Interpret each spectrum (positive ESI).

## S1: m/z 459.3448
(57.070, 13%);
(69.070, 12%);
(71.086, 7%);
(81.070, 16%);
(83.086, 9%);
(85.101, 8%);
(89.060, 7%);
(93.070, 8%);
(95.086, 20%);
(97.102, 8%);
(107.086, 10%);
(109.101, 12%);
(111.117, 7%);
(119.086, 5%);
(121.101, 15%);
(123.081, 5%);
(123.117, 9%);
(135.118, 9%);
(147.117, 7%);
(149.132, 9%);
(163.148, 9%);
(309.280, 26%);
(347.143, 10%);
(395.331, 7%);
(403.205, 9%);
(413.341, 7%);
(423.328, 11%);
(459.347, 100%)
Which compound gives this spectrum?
By mass alone: 163.148 C12H19+, 149.132 C11H17+, 147.117 C11H15+, 123.117 C9H15+, 123.081 C8H11O+, 121.101 C9H13+, 119.086 C9H11+, 111.117 C8H15+, 109.101 C8H13+, 107.086 C8H11+, 97.102 C7H13+, 95.086 C7H11+, 93.070 C7H9+, 89.060 C4H9O2+, 85.101 C6H13+, 83.086 C6H11+, 81.070 C6H9+, 71.086 C5H11+, 69.070 C5H9+, 57.070 C4H9+. Commonly read as 89.060 (polyethylene glycol unit), though other structures fit. Candidate ion formulas, none certain: C27H48NaO4+ (score 0.10, explains 81%). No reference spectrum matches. Observed at 6.8 min.

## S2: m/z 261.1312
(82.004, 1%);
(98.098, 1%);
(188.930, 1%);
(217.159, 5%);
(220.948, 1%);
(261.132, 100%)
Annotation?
Composition C10H22NaO6+; not identified further. Another ion of the same compound would help confirm this. Observed at 6.8 min.

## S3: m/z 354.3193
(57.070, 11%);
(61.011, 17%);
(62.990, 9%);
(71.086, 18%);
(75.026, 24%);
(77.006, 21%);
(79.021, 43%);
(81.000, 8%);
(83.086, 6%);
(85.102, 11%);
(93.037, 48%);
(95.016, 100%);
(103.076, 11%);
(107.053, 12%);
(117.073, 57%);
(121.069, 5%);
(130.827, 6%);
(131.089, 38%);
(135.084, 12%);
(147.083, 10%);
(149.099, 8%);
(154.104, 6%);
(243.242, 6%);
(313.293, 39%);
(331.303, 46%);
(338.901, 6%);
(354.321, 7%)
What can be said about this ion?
By mass alone: 103.076 C5H11O2+, 85.102 C6H13+, 83.086 C6H11+, 71.086 C5H11+, 57.070 C4H9+. Formula: undetermined. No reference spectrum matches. Observed at 6.8 min.

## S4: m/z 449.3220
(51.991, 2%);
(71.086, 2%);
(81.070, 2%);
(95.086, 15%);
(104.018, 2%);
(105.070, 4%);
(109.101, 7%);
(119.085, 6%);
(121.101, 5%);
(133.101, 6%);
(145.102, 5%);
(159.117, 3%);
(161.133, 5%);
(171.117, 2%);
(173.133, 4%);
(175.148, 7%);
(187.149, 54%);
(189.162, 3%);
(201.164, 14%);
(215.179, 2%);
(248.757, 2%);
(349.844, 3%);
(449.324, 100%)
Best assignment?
By mass alone: 173.133 C13H17+, 161.133 C12H17+, 145.102 C11H13+, 133.101 C10H13+, 121.101 C9H13+, 119.085 C9H11+, 109.101 C8H13+, 105.070 C8H9+, 95.086 C7H11+. Candidate ion formulas, none certain: C22H45N2O7+ (score 0.42, explains 80%). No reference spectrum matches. Observed at 6.9 min.

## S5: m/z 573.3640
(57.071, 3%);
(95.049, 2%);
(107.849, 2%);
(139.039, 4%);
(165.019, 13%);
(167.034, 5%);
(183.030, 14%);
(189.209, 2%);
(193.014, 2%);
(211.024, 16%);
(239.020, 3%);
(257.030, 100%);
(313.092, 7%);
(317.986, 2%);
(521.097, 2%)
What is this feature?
Tentative composition C30H53O10+. Another ion of the same compound would help confirm this. (p = 0.70). Observed at 6.9 min.
Annotated peaks: m/z 313.092 C14H17O8+ | m/z 257.030 C10H9O8+ | m/z 211.024 C9H7O6+ | m/z 183.030 C8H7O5+ | m/z 167.034 C8H7O4+ | m/z 165.019 C8H5O4+ | m/z 139.039 C7H7O3+

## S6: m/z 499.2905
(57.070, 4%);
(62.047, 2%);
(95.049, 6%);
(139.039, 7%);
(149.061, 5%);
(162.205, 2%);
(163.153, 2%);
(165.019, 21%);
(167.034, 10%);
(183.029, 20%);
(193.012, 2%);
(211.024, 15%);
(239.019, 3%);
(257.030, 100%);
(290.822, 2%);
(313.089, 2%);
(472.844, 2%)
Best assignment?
Candidate ion formulas, none certain: C26H43O9+ (score 0.86, explains 74%). If C26H43O9+: fragments: 257.030 C10H9O8+, 211.024 C9H7O6+, 183.029 C8H7O5+, 167.034 C8H7O4+, 165.019 C8H5O4+, 149.061 C9H9O2+, 139.039 C7H7O3+, 95.049 C6H7O+, 57.070 C4H9+. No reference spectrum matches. Observed at 6.9 min.

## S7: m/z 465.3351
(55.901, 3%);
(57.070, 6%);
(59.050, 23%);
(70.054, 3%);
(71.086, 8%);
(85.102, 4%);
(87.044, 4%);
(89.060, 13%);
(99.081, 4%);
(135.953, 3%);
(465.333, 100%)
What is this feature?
By mass alone: 99.081 C6H11O+, 89.060 C4H9O2+, 87.044 C4H7O2+, 85.102 C6H13+, 71.086 C5H11+, 57.070 C4H9+. Commonly read as 89.060 (polyethylene glycol unit), though other structures fit. Formula: undetermined. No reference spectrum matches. Observed at 6.9 min.

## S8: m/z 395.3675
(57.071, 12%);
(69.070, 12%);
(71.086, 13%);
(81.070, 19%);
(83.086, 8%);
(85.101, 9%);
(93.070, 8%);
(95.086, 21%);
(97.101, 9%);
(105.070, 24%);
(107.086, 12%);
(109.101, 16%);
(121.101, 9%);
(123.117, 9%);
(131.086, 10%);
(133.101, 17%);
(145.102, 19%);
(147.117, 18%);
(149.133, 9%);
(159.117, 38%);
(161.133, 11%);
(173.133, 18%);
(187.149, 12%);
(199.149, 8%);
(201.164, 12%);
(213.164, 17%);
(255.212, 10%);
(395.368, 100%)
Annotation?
C29H47+; most likely C29H50O2 as [M+H-2H2O]+. No structure assigned. Class: Steroids and steroid derivatives. (p = 0.86). Observed at 7.0 min.
Annotated peaks: m/z 395.368 C29H47+ precursor | m/z 255.212 C19H27+ | m/z 213.164 C16H21+ | m/z 201.164 C15H21+ | m/z 199.149 C15H19+ | m/z 187.149 C14H19+ | m/z 173.133 C13H17+ | m/z 161.133 C12H17+ | m/z 159.117 C12H15+ | m/z 149.133 C11H17+ | m/z 147.117 C11H15+ | m/z 145.102 C11H13+ | m/z 133.101 C10H13+ | m/z 131.086 C10H11+ | m/z 123.117 C9H15+ | m/z 121.101 C9H13+ | m/z 109.101 C8H13+ | m/z 107.086 C8H11+ | m/z 105.070 C8H9+ | m/z 97.101 C7H13+ | m/z 95.086 C7H11+ | m/z 93.070 C7H9+ | m/z 85.101 C6H13+ | m/z 83.086 C6H11+ | m/z 81.070 C6H9+ | m/z 71.086 C5H11+ | m/z 69.070 C5H9+ | m/z 57.071 C4H9+

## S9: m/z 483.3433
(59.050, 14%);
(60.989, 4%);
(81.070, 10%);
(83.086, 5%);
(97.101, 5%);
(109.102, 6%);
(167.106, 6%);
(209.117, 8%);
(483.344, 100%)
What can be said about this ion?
Tentative composition C26H47N2O6+. (p = 0.66). Observed at 7.0 min.
Annotated peaks: m/z 483.344 C26H47N2O6+ precursor | m/z 209.117 C12H17O3+ | m/z 167.106 C10H15O2+ | m/z 109.102 C8H13+ | m/z 97.101 C7H13+ | m/z 83.086 C6H11+ | m/z 81.070 C6H9+ | m/z 59.050 C3H7O+

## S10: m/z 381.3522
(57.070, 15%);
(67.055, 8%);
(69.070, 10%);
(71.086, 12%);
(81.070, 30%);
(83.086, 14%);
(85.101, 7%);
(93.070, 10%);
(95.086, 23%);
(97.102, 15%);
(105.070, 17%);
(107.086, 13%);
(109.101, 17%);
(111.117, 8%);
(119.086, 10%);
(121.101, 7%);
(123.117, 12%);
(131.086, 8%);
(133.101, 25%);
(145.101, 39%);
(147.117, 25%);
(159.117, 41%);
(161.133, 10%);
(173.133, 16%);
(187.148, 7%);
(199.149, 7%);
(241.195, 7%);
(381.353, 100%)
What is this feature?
C28H45+; most likely C28H48O2 as [M+H-2H2O]+. No structure assigned. Class: Steroids and steroid derivatives. (p = 0.83). Observed at 7.1 min.
Annotated peaks: m/z 381.353 C28H45+ precursor | m/z 241.195 C18H25+ | m/z 199.149 C15H19+ | m/z 187.148 C14H19+ | m/z 173.133 C13H17+ | m/z 161.133 C12H17+ | m/z 159.117 C12H15+ | m/z 147.117 C11H15+ | m/z 145.101 C11H13+ | m/z 133.101 C10H13+ | m/z 131.086 C10H11+ | m/z 123.117 C9H15+ | m/z 121.101 C9H13+ | m/z 119.086 C9H11+ | m/z 111.117 C8H15+ | m/z 109.101 C8H13+ | m/z 107.086 C8H11+ | m/z 105.070 C8H9+ | m/z 97.102 C7H13+ | m/z 95.086 C7H11+ | m/z 93.070 C7H9+ | m/z 85.101 C6H13+ | m/z 83.086 C6H11+ | m/z 81.070 C6H9+ | m/z 71.086 C5H11+ | m/z 69.070 C5H9+ | m/z 67.055 C5H7+ | m/z 57.070 C4H9+

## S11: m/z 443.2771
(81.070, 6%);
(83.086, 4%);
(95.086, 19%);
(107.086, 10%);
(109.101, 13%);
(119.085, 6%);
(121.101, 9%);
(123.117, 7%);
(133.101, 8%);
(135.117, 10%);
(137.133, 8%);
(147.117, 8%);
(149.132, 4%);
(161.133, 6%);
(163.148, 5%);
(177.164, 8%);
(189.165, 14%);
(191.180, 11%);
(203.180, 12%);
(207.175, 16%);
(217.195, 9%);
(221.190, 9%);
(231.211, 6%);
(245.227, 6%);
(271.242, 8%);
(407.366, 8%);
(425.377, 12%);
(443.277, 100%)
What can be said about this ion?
Tentative composition C25H40NaO5+. (p = 0.69). Observed at 7.1 min.
Annotated peaks: m/z 443.277 C25H40NaO5+ precursor | m/z 271.242 C20H31+ | m/z 245.227 C18H29+ | m/z 231.211 C17H27+ | m/z 221.190 C15H25O+ | m/z 217.195 C16H25+ | m/z 207.175 C14H23O+ | m/z 203.180 C15H23+ | m/z 191.180 C14H23+ | m/z 189.165 C14H21+ | m/z 177.164 C13H21+ | m/z 163.148 C12H19+ | m/z 161.133 C12H17+ | m/z 149.132 C11H17+ | m/z 147.117 C11H15+ | m/z 137.133 C10H17+ | m/z 135.117 C10H15+ | m/z 133.101 C10H13+ | m/z 123.117 C9H15+ | m/z 121.101 C9H13+ | m/z 119.085 C9H11+ | m/z 109.101 C8H13+ | m/z 107.086 C8H11+ | m/z 95.086 C7H11+ | m/z 83.086 C6H11+ | m/z 81.070 C6H9+

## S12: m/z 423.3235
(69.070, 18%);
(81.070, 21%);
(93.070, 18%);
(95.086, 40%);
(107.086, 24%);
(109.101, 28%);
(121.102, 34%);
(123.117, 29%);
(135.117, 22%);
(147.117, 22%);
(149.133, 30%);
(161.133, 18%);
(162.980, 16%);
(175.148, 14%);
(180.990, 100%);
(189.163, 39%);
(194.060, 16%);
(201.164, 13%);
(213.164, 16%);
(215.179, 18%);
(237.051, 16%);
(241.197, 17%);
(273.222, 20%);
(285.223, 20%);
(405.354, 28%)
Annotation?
By mass alone: 161.133 C12H17+, 149.133 C11H17+, 147.117 C11H15+, 135.117 C10H15+, 123.117 C9H15+, 121.102 C9H13+, 109.101 C8H13+, 107.086 C8H11+, 95.086 C7H11+, 93.070 C7H9+, 81.070 C6H9+, 69.070 C5H9+. Formula: undetermined. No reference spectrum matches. Observed at 7.3 min.

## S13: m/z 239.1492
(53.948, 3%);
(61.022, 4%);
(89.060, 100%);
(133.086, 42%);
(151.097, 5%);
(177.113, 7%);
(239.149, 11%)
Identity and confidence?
[M+H]+ of C10H22O6, probably pentaethylene glycol, OCCOCCOCCOCCOCCO. Class: Organooxygen compounds. (p = 0.90). Observed at 7.4 min.
Ranked candidates for C10H22O6 [M+H]+: 90% pentaethylene glycol, OCCOCCOCCOCCOCCO | 10% other
Annotated peaks: m/z 239.149 C10H23O6+ precursor | m/z 177.113 C8H17O4+ (piece *CCOCCOCCOCCO) | m/z 151.097 C6H15O4+ (piece *OCCOCCOCCO) | m/z 133.086 C6H13O3+ (piece *CCOCCOCCO) | m/z 89.060 C4H9O2+ (piece *CCOCCO)

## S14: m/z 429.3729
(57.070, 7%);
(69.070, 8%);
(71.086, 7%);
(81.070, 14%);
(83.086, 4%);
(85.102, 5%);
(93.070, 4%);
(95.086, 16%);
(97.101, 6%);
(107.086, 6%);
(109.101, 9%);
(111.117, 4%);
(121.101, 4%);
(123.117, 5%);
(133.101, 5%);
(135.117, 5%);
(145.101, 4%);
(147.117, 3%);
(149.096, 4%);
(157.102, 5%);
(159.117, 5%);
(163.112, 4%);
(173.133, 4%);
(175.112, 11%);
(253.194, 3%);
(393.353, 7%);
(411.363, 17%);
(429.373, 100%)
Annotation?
[M+H]+ of C29H48O2; a weak lead is CCC(CCC(C)C1CCC2C3C(=O)C=C4CC(O)CCC4(C)C3CCC12C)C(C)C or something close to it. Class: Steroids and steroid derivatives. (p = 0.50). Observed at 7.4 min.
Ranked candidates for C29H48O2 [M+H]+: 19% CCC(CCC(C)C1CCC2C3C(=O)C=C4CC(O)CCC4(C)C3CCC12C)C(C)C | 10% 6alpha-hydroxystigmast-4-en-3-one, CCC(CCC(C)C1CCC2C3CC(O)C4=CC(=O)CCC4(C)C3CCC12C)C(C)C | 5% CCC(CCC(C)C1CCC2C3C(C=O)=C4CC(O)CCC4(C)C3CCC12C)C(C)C | 66% other
Annotated peaks: m/z 429.373 C29H49O2+ precursor | m/z 411.363 C29H47O+ (loss of H2O) | m/z 393.353 C29H45+ (loss of 2 H2O) | m/z 175.112 C12H15O+ | m/z 173.133 C13H17+ | m/z 163.112 C11H15O+ | m/z 159.117 C12H15+ | m/z 157.102 C12H13+ | m/z 149.096 C10H13O+ | m/z 147.117 C11H15+ | m/z 145.101 C11H13+ | m/z 135.117 C10H15+ | m/z 133.101 C10H13+ | m/z 123.117 C9H15+ | m/z 121.101 C9H13+ | m/z 111.117 C8H15+ | m/z 109.101 C8H13+ | m/z 107.086 C8H11+ | m/z 97.101 C7H13+ | m/z 95.086 C7H11+ | m/z 93.070 C7H9+ | m/z 85.102 C6H13+ | m/z 83.086 C6H11+ | m/z 81.070 C6H9+ | m/z 71.086 C5H11+ | m/z 69.070 C5H9+ | m/z 57.070 C4H9+

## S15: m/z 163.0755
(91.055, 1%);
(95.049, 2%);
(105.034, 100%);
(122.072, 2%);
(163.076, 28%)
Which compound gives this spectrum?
C10H11O2+; most likely C10H10O2 as [M+H]+. No structure assigned. (p = 0.89). Observed at 7.5 min.
Ranked candidates for C10H10O2 [M+H]+: 37% Allyl benzoate, C=CCOC(=O)c1ccccc1 | 26% Benzoylacetone, CC(=O)CC(=O)c1ccccc1 | 11% 1-(7-methoxycyclohepta-1,3,4,6-tetraen-1-yl)ethanone, COC1=CC=C=CC=C1C(C)=O | 26% other
Annotated peaks: m/z 163.076 C10H11O2+ precursor | m/z 105.034 C7H5O+ (loss of C3H6O)

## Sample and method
Sample origin: Homo sapiens
Mass spectrometer: Q Exactive
Extract: methanol-water (4:1)
Material: saliva swab
Time: day 14
Clinical group: Staphylococcus aureus device infection
Method: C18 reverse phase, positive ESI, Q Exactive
Treatment: bacteriophage therapy with antibiotics
Title: Bacteriophage
Repository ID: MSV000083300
